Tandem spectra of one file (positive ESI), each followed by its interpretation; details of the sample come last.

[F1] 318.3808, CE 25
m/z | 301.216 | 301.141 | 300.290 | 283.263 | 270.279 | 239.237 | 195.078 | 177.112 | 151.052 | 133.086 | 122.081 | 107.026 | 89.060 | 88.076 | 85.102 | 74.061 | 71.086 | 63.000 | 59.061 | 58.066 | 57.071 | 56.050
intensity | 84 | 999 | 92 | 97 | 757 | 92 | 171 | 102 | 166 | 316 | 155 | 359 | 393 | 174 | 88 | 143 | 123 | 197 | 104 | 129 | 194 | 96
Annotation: By mass alone: 89.060 C4H9O2+, 88.076 C4H10NO+, 74.061 C3H8NO+, 71.086 C5H11+, 59.061 C2H7N2+.

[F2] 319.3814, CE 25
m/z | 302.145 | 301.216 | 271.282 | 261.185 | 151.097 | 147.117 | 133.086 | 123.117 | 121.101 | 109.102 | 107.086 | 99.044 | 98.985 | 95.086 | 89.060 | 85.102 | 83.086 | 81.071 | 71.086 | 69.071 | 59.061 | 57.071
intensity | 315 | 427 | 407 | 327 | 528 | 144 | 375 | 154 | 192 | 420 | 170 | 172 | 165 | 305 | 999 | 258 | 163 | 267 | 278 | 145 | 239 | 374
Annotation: By mass alone: 109.102 C8H13+, 95.086 C7H11+, 89.060 C4H9O2+, 81.071 C6H9+, 71.086 C5H11+.

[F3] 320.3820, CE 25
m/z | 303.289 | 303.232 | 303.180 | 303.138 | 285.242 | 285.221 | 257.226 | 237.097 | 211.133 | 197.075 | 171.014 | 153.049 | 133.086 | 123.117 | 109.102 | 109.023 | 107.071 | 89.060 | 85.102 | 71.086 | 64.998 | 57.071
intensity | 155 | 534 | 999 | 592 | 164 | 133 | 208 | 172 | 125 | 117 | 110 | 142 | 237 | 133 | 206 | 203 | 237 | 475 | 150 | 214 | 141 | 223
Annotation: By mass alone: 109.102 C8H13+, 107.071 C4H11O3+, 89.060 C4H9O2+, 85.102 C6H13+, 71.086 C5H11+.

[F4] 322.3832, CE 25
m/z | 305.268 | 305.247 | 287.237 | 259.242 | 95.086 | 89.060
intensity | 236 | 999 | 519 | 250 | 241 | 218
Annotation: By mass alone: 95.086 C7H11+, 89.060 C4H9O2+.

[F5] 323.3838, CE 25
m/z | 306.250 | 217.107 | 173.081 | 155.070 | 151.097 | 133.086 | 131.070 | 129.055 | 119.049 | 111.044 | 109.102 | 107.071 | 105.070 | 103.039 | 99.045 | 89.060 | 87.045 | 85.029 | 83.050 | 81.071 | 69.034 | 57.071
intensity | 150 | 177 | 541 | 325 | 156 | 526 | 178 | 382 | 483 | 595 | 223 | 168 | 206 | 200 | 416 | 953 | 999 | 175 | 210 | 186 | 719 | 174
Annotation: By mass alone: 111.044 C6H7O2+, 99.045 C5H7O2+, 89.060 C4H9O2+, 87.045 C4H7O2+, 69.034 C4H5O+.

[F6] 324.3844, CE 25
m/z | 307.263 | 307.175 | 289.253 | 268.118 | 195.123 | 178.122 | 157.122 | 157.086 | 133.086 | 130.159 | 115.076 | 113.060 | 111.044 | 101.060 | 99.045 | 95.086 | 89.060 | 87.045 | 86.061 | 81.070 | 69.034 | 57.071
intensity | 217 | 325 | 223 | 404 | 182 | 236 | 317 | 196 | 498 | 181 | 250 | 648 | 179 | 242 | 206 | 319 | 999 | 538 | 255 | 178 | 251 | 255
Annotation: By mass alone: 95.086 C7H11+, 89.060 C4H9O2+, 87.045 C4H7O2+, 86.061 C4H8NO+, 69.034 C4H5O+.

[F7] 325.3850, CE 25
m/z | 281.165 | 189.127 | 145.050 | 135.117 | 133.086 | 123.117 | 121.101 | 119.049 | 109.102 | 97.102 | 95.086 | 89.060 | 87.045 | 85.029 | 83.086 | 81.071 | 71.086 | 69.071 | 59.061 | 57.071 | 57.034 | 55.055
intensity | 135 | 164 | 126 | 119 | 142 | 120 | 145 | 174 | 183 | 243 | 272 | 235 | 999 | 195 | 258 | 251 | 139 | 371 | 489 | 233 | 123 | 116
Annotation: By mass alone: 95.086 C7H11+, 87.045 C4H7O2+, 83.086 C6H11+, 69.071 C5H9+, 59.061 C2H7N2+.

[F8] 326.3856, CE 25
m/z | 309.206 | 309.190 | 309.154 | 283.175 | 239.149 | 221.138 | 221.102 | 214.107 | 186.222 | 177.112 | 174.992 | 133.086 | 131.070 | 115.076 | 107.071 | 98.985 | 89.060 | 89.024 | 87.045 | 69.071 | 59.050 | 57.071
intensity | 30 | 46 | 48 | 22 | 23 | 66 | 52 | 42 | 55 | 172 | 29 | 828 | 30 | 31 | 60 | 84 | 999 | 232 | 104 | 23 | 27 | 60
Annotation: By mass alone: 107.071 C4H11O3+, 89.060 C4H9O2+, 89.024 C3H5O3+, 87.045 C4H7O2+, 57.071 C4H9+.

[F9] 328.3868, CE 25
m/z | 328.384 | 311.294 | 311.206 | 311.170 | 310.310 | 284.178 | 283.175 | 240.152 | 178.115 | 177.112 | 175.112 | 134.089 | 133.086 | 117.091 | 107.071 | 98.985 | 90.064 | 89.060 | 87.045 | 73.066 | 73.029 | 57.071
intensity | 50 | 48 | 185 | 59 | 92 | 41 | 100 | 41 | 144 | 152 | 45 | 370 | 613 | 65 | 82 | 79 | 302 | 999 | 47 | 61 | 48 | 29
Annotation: By mass alone: 107.071 C4H11O3+, 89.060 C4H9O2+, 73.066 C4H9O+.

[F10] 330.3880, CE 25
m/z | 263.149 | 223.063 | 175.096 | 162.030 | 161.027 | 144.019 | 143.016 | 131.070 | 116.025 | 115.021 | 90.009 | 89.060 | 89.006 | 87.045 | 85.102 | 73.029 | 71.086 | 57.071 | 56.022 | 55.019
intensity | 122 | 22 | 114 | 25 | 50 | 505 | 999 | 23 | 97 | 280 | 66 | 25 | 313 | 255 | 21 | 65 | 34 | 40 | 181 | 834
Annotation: By mass alone: 87.045 C4H7O2+, 73.029 C3H5O2+.

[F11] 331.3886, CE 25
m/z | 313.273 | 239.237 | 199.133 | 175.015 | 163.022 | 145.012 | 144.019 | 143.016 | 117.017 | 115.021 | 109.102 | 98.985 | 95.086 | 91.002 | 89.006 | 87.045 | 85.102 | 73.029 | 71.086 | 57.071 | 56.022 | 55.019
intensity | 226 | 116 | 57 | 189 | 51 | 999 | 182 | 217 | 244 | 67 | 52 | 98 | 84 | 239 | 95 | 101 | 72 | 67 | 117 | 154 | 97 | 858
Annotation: By mass alone: 95.086 C7H11+, 87.045 C4H7O2+, 85.102 C6H13+, 71.086 C5H11+, 57.071 C4H9+.

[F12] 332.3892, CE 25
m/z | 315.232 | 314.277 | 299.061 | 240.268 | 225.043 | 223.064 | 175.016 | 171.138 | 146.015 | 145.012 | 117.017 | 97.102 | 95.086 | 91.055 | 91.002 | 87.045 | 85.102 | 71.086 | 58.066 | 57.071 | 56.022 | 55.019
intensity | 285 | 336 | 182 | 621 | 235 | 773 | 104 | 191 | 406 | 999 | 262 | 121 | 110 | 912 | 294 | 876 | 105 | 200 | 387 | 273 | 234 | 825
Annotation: By mass alone: 97.102 C7H13+, 91.055 C7H7+, 87.045 C4H7O2+, 71.086 C5H11+, 58.066 C3H8N+.

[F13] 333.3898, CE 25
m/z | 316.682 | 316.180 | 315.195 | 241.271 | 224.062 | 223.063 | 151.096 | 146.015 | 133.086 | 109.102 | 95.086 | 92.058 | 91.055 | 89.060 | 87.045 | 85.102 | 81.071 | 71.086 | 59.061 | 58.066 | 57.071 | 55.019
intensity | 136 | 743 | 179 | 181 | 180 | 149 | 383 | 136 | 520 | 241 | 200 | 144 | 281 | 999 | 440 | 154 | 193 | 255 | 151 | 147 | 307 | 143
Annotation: By mass alone: 109.102 C8H13+, 91.055 C7H7+, 89.060 C4H9O2+, 87.045 C4H7O2+, 71.086 C5H11+.

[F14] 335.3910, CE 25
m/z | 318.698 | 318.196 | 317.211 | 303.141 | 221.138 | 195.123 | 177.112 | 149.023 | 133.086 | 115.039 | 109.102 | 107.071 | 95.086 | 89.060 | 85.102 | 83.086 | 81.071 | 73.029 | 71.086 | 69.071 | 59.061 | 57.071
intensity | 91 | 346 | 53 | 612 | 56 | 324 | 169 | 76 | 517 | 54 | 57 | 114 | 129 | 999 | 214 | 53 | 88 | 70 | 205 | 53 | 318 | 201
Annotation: By mass alone: 95.086 C7H11+, 89.060 C4H9O2+, 85.102 C6H13+, 71.086 C5H11+, 59.061 C2H7N2+.

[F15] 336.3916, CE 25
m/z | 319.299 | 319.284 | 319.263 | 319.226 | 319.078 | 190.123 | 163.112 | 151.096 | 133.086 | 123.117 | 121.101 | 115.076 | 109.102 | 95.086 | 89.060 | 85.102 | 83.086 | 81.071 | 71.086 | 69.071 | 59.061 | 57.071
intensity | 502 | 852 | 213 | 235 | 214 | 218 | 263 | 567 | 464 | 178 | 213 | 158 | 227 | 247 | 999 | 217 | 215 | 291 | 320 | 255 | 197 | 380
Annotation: By mass alone: 95.086 C7H11+, 89.060 C4H9O2+, 81.071 C6H9+, 71.086 C5H11+, 69.071 C5H9+.

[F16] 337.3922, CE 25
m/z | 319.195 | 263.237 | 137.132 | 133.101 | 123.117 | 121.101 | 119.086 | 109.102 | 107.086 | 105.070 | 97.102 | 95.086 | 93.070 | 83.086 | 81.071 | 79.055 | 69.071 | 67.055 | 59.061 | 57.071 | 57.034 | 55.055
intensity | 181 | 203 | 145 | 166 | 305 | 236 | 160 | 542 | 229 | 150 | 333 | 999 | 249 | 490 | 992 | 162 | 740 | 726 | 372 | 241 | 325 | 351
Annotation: By mass alone: 109.102 C8H13+, 95.086 C7H11+, 81.071 C6H9+, 69.071 C5H9+, 67.055 C5H7+.

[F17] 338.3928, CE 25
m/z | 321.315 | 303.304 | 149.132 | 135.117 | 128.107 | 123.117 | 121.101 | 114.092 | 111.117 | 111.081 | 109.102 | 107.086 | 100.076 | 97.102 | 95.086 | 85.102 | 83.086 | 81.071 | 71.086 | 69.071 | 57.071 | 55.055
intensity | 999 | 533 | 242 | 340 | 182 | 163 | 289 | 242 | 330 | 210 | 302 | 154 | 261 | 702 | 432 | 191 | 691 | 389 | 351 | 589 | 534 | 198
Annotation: By mass alone: 97.102 C7H13+, 95.086 C7H11+, 83.086 C6H11+, 69.071 C5H9+, 57.071 C4H9+.

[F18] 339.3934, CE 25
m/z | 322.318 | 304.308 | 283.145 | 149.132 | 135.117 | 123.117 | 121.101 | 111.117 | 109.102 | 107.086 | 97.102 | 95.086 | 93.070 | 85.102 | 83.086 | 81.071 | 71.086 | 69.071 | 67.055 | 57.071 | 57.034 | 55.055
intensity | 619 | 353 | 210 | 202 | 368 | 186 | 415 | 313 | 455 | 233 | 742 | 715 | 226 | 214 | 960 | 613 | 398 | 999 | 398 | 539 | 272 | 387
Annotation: By mass alone: 97.102 C7H13+, 95.086 C7H11+, 83.086 C6H11+, 81.071 C6H9+, 69.071 C5H9+.

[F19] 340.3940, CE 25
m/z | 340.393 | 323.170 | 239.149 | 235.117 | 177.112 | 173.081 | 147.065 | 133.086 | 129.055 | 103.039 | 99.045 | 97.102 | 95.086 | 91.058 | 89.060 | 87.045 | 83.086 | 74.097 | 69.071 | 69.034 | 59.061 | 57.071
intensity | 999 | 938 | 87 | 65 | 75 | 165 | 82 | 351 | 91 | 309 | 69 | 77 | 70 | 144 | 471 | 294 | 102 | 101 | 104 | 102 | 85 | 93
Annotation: By mass alone: 103.039 C4H7O3+, 89.060 C4H9O2+, 87.045 C4H7O2+, 69.071 C5H9+, 69.034 C4H5O+.

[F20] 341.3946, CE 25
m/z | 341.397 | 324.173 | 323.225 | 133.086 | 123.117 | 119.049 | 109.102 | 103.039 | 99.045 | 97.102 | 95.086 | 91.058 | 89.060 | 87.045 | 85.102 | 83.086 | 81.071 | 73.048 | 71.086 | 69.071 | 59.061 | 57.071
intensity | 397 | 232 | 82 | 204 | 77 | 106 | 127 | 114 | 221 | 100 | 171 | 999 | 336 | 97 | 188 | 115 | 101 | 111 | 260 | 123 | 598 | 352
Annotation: By mass alone: 99.045 C5H7O2+, 89.060 C4H9O2+, 85.102 C6H13+, 71.086 C5H11+, 59.061 C2H7N2+.

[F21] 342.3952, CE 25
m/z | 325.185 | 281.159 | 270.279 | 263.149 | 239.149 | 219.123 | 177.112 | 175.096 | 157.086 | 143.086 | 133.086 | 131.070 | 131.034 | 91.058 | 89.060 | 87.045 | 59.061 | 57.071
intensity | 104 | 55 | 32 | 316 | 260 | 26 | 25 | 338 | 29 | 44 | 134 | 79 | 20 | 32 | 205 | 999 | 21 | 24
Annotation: By mass alone: 89.060 C4H9O2+, 87.045 C4H7O2+.

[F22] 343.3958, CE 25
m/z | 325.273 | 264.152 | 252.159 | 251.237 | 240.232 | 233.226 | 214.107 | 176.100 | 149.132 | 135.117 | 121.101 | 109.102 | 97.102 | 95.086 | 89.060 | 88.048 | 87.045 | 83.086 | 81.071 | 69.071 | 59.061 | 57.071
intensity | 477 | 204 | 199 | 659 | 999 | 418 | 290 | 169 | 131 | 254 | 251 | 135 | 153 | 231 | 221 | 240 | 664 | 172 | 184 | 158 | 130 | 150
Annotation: By mass alone: 95.086 C7H11+, 89.060 C4H9O2+, 87.045 C4H7O2+, 83.086 C6H11+, 81.071 C6H9+.

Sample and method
Sample origin: Mus musculus
Acquired on: Thermo Q Exactive Plus Orbitrap
Time: 12 weeks
Dose: 100 mg/kg body weight weekly
Material: liver
Treatment: 500 nm polystyrene microplastic
Run details: condition: 500 nm; sample source: Liver
Study: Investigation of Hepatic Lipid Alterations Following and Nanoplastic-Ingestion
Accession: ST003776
